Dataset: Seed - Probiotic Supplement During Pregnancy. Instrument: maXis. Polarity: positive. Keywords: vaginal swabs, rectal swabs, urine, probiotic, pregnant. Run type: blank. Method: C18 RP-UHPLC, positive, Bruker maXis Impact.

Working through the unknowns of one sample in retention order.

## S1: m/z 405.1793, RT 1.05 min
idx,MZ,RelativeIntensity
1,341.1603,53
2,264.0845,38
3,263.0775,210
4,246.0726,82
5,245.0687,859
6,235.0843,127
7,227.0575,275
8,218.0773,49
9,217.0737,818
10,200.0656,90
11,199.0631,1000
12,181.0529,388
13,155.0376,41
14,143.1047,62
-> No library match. Formula candidates: C19H25N4O6+, score 0.11.

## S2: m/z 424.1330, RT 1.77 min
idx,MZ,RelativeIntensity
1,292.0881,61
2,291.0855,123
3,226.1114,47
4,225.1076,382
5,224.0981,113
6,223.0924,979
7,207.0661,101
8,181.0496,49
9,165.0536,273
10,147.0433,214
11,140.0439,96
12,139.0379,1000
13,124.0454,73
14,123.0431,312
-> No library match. Formula candidates: C22H22N3O4S+, score 0.14.

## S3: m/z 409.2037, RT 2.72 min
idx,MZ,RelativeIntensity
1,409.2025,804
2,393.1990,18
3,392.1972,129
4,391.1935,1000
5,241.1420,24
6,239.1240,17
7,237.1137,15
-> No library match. Formula candidates: C25H29O5+, score 0.78; C23H26FN4O2+, score 0.10. Mass differences fit H2O to 391.1935.

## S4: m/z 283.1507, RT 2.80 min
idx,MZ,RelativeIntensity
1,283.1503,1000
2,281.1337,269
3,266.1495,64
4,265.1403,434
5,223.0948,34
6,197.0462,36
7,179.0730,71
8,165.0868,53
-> Tentative composition C13H24NaO5+.
Assigned peaks: 223.0948 C10H16NaO4+ (loss of C3H8O) | 265.1403 C13H22NaO4+ (loss of H2O) | 283.1503 precursor

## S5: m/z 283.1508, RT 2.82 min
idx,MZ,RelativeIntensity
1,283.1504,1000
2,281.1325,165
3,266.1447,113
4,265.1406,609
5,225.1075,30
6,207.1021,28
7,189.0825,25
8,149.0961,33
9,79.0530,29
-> Tentative composition C13H24NaO5+.
Assigned peaks: 149.0961 C10H13O+ (loss of C3H11NaO4) | 225.1075 C10H18NaO4+ (loss of C3H6O) | 265.1406 C13H22NaO4+ (loss of H2O) | 283.1504 precursor

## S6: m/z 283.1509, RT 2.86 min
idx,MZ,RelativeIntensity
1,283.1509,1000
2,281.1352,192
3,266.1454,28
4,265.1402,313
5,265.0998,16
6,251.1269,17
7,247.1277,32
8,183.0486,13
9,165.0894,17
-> Tentative composition C13H24NaO5+.
Assigned peaks: 251.1269 C12H20NaO4+ (loss of CH4O) | 265.1402 C13H22NaO4+ (loss of H2O) | 283.1509 precursor

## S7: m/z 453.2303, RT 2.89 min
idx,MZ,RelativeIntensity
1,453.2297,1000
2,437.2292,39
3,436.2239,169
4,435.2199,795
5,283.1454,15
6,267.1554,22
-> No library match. Formula candidates: C25H34NaO6+, score 0.18. Mass differences fit H2O to 435.2199.

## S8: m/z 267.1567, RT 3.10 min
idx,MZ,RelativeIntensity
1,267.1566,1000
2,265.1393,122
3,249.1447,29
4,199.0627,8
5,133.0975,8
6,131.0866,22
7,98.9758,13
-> Tentative composition C15H23O4+. This scan alone may not settle the call.

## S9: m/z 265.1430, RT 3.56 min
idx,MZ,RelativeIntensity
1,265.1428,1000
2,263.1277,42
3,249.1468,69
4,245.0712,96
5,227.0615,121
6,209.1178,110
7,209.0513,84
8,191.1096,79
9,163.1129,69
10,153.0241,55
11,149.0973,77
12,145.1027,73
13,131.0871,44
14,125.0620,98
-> Tentative composition C15H21O4+.

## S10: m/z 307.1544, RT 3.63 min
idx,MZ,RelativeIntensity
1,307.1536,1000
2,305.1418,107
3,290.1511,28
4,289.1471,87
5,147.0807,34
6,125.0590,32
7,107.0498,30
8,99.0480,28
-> Composition C15H24NaO5+; not identified further. This scan alone may not settle the call.

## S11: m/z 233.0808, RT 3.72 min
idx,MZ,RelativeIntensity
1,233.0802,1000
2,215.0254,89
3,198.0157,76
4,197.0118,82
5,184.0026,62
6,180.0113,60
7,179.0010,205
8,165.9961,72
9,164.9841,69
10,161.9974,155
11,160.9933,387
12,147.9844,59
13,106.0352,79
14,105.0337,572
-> [M+Na]+ of C11H14O4, probably 2-(2-Hydroxyethoxy)ethyl benzoate, O=C(OCCOCCO)c1ccccc1.

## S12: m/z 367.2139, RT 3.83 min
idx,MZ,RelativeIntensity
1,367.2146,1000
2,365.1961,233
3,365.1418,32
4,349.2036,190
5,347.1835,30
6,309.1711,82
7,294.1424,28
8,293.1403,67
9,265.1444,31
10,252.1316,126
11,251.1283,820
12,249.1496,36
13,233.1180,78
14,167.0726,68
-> Tentative composition C20H31O6+.
Assigned peaks: 233.1180 C14H17O3+ (loss of C6H14O3) | 249.1496 C15H21O3+ (loss of C5H10O3) | 251.1283 C14H19O4+ (loss of C6H12O2) | 293.1403 C16H21O5+ (loss of C4H10O) | 309.1711 C17H25O5+ (loss of C3H6O) | 349.2036 C20H29O5+ (loss of H2O) | 367.2146 precursor

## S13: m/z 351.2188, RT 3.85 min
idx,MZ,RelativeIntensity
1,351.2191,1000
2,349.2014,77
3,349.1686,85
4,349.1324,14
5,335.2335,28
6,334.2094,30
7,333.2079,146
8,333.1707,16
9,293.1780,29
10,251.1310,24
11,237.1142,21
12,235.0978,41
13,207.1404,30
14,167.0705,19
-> Tentative composition C18H32NaO5+. This scan alone may not settle the call.

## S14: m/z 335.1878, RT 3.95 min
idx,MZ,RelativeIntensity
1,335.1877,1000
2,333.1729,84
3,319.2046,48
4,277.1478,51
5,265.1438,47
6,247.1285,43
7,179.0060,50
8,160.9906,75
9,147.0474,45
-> Tentative composition C17H28NaO5+. Another ion of the same compound would help confirm this.

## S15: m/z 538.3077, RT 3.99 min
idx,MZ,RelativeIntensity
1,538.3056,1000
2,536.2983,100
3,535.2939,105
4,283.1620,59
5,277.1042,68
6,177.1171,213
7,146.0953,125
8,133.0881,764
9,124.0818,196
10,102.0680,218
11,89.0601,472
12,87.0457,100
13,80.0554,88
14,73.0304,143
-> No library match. No formula scored well. Fragments with one fitting formula: 89.0601 C4H9O2+, 87.0457 C4H7O2+, 73.0304 C3H5O2+. Often a marker: 89.0601 (polyethylene glycol unit); isomers are possible.

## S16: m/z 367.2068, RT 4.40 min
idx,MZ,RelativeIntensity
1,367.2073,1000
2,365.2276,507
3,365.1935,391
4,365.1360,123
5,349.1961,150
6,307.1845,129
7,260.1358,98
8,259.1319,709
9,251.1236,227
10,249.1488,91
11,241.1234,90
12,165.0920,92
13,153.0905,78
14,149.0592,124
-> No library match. No formula scored well. Mass differences fit H2O to 349.1961, C2H4O2 to 307.1845.

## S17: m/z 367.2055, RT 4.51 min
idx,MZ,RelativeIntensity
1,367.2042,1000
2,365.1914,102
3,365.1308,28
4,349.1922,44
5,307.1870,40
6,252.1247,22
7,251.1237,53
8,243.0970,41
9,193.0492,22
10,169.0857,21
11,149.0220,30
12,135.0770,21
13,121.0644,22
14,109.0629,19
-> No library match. No formula scored well. Mass differences fit H2O to 349.1922, C2H4O2 to 307.1870.

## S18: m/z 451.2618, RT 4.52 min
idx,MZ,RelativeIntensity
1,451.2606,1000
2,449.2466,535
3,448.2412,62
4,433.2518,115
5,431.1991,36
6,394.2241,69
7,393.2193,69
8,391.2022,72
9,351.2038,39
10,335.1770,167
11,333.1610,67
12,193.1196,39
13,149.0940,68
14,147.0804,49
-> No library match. Formula candidates: C27H35N2O4+, score 0.39; C24H39N2O4S+, score 0.20. Mass differences fit H2O to 433.2518.

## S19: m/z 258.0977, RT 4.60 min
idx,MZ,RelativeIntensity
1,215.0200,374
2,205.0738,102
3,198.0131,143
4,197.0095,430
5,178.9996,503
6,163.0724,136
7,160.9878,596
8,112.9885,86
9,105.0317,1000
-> Likely metal adduct ion.

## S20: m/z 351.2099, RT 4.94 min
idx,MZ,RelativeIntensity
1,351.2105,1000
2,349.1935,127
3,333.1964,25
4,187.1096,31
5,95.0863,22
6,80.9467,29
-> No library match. No formula scored well. Mass differences fit H2O to 333.1964. Fragments with one fitting formula: 95.0863 C7H11+.

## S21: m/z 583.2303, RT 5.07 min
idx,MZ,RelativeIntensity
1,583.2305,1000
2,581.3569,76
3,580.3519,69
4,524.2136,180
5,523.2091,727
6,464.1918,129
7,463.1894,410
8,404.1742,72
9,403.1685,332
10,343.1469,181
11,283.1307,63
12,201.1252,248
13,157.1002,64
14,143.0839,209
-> Tentative composition C26H40NaO13+. This scan alone may not settle the call.

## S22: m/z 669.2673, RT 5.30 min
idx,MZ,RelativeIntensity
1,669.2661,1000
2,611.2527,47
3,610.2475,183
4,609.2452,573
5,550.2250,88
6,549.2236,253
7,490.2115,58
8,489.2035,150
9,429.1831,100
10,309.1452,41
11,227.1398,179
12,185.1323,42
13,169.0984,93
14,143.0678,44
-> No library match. No formula scored well. Mass differences fit C2H4O2 to 609.2452, C6H12O6 to 489.2035.

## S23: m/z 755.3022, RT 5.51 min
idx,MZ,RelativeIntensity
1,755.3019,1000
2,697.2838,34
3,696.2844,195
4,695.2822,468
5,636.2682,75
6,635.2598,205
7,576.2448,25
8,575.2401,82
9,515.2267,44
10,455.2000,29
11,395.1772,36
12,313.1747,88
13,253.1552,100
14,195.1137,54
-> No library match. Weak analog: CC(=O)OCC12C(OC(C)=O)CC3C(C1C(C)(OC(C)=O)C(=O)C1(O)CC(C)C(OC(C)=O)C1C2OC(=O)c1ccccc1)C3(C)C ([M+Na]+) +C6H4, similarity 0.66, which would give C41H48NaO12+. No formula scored well. Mass differences fit C2H4O2 to 695.2822, C6H12O6 to 575.2401.

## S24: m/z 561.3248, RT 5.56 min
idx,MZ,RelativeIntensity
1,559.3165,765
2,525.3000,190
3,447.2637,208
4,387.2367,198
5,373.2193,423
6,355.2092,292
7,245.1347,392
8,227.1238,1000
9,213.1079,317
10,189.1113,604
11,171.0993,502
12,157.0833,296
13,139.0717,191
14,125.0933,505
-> Tentative composition C28H49O11+. This scan alone may not settle the call.

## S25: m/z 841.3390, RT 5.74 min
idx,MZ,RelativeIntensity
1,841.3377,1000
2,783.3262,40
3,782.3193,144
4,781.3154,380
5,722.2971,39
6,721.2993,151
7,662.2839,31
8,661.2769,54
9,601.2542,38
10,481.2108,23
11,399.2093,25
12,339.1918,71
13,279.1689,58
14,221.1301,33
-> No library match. No formula scored well. Mass differences fit C2H4O2 to 781.3154, C6H12O6 to 661.2769.

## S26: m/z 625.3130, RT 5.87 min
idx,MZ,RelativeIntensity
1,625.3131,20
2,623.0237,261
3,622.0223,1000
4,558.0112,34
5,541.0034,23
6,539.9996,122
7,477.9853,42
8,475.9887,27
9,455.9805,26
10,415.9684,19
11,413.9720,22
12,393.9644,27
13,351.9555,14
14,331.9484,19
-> Tentative composition C30H50NaO12+. Another ion of the same compound would help confirm this. Some main peaks are unassigned, so the spectrum may be mixed.

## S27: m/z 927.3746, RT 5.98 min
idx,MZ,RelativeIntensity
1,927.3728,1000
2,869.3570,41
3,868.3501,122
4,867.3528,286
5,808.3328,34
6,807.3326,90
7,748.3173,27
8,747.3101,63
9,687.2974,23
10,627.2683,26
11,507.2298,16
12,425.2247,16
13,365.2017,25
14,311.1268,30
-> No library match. No formula scored well. Mass differences fit C2H4O2 to 867.3528, C6H12O6 to 747.3101.

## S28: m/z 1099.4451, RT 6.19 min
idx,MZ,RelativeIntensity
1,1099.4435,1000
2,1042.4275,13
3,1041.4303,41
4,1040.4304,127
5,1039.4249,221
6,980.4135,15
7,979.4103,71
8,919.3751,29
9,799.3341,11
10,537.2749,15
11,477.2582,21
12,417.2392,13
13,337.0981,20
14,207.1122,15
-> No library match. No formula scored well. Mass differences fit C2H4O2 to 1039.4249, C6H12O6 to 919.3751.

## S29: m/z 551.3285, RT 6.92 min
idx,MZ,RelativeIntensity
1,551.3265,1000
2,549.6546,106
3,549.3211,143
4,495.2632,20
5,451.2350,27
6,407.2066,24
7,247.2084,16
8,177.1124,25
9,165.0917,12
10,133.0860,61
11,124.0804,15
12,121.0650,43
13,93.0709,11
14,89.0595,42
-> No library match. No formula scored well. Mass differences fit C4H8 to 495.2632. Fragments with one fitting formula: 93.0709 C7H9+, 89.0595 C4H9O2+. Often a marker: 89.0595 (polyethylene glycol unit); isomers are possible.
